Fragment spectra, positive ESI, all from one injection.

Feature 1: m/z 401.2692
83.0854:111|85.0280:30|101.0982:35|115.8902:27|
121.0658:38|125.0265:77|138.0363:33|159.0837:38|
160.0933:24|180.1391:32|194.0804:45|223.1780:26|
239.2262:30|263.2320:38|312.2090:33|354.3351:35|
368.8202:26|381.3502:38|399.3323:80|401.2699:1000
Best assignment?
Tentative composition C23H38NaO4+. This ion alone may not settle the call. Observed at 7.0 min.

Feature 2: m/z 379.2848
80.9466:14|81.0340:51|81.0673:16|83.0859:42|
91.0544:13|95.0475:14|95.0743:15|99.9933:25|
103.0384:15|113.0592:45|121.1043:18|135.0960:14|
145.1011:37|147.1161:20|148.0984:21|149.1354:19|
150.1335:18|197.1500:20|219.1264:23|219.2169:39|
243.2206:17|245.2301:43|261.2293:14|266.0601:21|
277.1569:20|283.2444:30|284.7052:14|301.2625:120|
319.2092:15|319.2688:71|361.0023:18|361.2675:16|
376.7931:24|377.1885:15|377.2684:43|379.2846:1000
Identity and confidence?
Composition C21H40NaO4+; not identified further. This ion alone may not settle the call. Observed at 7.0 min.

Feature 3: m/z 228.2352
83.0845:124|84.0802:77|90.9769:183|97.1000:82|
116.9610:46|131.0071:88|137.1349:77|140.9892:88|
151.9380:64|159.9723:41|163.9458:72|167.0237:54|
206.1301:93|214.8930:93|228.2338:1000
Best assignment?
Tentative composition C14H30NO+. This scan alone may not settle the call. Observed at 7.1 min.

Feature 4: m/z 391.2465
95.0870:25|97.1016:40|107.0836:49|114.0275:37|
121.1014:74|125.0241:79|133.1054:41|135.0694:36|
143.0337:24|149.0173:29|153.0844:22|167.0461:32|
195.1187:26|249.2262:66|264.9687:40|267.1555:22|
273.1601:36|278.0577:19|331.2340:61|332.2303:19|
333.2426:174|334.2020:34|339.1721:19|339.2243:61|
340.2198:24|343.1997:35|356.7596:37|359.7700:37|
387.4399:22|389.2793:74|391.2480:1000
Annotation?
[M+Na]+ of C21H36O5; best candidate, uncertain: Beta-Cortol, CC12CCC(O)CC1CCC1C2C(O)CC2(C)C1CCC2(O)C(O)CO. Observed at 7.1 min.

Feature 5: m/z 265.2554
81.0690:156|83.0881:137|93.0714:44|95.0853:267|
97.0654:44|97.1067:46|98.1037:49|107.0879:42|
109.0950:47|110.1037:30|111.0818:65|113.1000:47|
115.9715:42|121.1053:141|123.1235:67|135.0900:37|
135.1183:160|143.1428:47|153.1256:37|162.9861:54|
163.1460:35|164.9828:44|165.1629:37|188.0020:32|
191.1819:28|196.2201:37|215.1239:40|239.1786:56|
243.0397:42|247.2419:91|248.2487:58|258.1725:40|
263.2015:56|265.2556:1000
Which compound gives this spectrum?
Composition C18H33O+; not identified further. Observed at 7.1 min.

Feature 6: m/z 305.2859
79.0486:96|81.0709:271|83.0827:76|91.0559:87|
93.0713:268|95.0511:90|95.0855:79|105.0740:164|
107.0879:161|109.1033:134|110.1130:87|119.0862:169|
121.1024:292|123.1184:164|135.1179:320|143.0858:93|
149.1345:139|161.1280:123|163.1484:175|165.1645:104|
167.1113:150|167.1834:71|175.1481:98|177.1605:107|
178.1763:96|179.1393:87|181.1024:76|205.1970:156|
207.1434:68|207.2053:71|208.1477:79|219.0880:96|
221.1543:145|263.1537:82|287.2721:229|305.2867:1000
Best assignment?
Composition C21H37O+; not identified further. Observed at 7.1 min.

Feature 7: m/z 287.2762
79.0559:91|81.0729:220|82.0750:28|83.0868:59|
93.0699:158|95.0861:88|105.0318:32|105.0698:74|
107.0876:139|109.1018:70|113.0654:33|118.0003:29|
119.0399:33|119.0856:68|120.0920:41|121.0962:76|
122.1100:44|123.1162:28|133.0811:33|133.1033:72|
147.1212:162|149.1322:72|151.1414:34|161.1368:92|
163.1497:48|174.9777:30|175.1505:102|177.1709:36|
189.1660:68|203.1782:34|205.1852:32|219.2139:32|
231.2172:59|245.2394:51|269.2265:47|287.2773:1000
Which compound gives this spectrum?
Tentative composition C21H35+. This scan alone may not settle the call. Observed at 7.1 min.

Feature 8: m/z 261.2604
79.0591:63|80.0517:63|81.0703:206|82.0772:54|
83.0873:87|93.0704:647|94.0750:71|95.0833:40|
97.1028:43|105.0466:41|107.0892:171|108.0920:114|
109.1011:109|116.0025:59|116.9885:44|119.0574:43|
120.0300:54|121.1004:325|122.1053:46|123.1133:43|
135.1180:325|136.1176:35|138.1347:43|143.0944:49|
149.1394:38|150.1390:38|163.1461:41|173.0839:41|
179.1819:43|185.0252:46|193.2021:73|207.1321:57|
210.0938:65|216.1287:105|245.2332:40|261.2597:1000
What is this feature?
Tentative composition C19H33+. Observed at 7.1 min.
Peaks: 81.0703 C6H9+; 83.0873 C6H11+; 93.0704 C7H9+; 97.1028 C7H13+; 109.1011 C8H13+; 135.1180 C10H15+; 179.1819 C13H23+; 261.2597 C19H33+ (precursor)
Structure candidates, most likely first: Androstane, CC12CCCC1C1CCC3CCCCC3(C)C1CC2 as [M+H]+ (0.25); nonadeca-1,3,6,9-tetraene, C=CC=CCC=CCC=CCCCCCCCCC as [M+H]+ (0.10); 4S,5S-Epoxy-6Z,9Z-nonadecadiene, CCCCCCCCCC=CCC=CC1OC1CCC as [M+H-H2O]+ (0.03); something else (0.62)

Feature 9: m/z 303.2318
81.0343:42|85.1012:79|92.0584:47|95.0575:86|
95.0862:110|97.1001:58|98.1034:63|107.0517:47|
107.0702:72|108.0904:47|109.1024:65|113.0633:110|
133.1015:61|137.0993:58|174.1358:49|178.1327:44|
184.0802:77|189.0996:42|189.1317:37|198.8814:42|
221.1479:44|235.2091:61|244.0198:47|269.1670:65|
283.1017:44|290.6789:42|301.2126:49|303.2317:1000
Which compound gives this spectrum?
Tentative composition C20H31O2+. This scan alone may not settle the call. Observed at 7.2 min.

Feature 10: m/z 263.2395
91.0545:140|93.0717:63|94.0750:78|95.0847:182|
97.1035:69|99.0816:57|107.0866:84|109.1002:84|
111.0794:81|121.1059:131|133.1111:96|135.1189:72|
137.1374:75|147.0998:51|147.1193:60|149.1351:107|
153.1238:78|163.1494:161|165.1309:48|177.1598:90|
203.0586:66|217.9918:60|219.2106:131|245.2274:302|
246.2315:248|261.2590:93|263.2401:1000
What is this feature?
Composition C18H31O+; not identified further. Observed at 7.2 min.

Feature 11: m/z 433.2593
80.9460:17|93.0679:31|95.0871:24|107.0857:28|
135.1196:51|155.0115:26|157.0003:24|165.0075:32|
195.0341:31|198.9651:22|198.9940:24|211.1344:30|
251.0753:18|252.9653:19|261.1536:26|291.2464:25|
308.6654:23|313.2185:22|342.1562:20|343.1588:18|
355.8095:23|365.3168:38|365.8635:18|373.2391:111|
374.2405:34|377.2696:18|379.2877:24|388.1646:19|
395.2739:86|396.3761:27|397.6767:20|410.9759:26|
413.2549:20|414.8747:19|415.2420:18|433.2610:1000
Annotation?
Precursor loses HF to 413.2549, C2H4O2 to 373.2391. By mass alone: 95.0871 C7H11+. Observed at 7.3 min.

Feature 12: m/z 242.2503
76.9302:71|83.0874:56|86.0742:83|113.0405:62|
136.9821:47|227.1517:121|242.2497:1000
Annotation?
Tentative composition C15H32NO+. This scan alone may not settle the call. Observed at 7.4 min.

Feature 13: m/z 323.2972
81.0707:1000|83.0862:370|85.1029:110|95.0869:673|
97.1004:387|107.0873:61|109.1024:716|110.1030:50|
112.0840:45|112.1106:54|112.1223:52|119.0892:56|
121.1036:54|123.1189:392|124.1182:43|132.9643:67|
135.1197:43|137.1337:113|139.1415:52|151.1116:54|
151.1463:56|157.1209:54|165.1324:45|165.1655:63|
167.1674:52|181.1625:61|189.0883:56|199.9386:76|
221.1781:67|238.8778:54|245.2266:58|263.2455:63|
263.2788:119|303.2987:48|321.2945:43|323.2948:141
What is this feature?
Tentative composition C21H39O2+. Observed at 7.4 min.
Peaks: 81.0707 C6H9+; 83.0862 C6H11+; 85.1029 C6H13+; 95.0869 C7H11+; 107.0873 C8H11+; 109.1024 C8H13+; 123.1189 C9H15+; 137.1337 C10H17+; 151.1116 C10H15O+; 165.1655 C12H21+; 245.2266 C18H29+; 323.2948 C21H39O2+ (precursor)

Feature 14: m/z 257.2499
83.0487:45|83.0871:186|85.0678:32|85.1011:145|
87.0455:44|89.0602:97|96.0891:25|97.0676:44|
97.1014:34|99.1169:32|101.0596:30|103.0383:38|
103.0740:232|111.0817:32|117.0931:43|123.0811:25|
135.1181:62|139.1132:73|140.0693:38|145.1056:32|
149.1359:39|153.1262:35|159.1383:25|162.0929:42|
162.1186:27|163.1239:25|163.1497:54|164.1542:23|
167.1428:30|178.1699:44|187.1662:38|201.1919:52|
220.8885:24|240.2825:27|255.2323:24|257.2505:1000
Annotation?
Composition C16H33O2+; not identified further. Observed at 7.5 min.

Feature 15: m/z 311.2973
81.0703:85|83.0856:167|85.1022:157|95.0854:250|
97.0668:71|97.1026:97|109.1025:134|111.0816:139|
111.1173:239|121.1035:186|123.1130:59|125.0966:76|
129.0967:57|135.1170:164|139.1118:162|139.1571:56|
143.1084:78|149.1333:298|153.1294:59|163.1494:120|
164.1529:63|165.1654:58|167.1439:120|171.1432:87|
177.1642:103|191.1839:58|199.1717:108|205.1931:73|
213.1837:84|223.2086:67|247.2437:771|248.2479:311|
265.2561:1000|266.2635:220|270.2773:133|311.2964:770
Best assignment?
A weak lead: FA 18:1 ethyl ester, C20H38O2, [M+H]+. Observed at 7.5 min.
Peaks: 81.0703 C6H9+; 83.0856 C6H11+; 85.1022 C6H13+; 95.0854 C7H11+; 97.1026 C7H13+; 109.1025 C8H13+; 111.0816 C7H11O+; 111.1173 C8H15+; 125.0966 C8H13O+; 135.1170 C10H15+; 139.1118 C9H15O+; 143.1084 C8H15O2+; 149.1333 C11H17+; 153.1294 C10H17O+; 163.1494 C12H19+; 165.1654 C12H21+; 167.1439 C11H19O+; 199.1717 C12H23O2+; 223.2086 C15H27O+; 247.2437 C18H31+; 265.2561 C18H33O+; 311.2964 C20H39O2+ (precursor)

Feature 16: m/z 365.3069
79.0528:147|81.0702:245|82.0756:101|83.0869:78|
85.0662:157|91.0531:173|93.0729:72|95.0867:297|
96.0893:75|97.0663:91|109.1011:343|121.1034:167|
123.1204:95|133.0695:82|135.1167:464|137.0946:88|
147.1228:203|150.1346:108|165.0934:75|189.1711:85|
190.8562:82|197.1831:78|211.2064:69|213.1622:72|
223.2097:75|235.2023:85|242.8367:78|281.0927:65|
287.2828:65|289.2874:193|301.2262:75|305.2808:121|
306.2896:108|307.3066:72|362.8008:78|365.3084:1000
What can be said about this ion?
Composition C23H41O3+; not identified further. Observed at 7.5 min.

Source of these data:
Organism or sample type: Homo sapiens
MS platform: impact
Study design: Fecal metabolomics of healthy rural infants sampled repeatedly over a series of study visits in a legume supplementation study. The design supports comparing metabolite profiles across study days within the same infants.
Extract: ethanol-water (9:1)
Material: feces
Time: day 6
Method: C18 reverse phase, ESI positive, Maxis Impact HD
Clinical group: healthy
Study: Malawi Legume Study
Tags: Stool, metabolomics
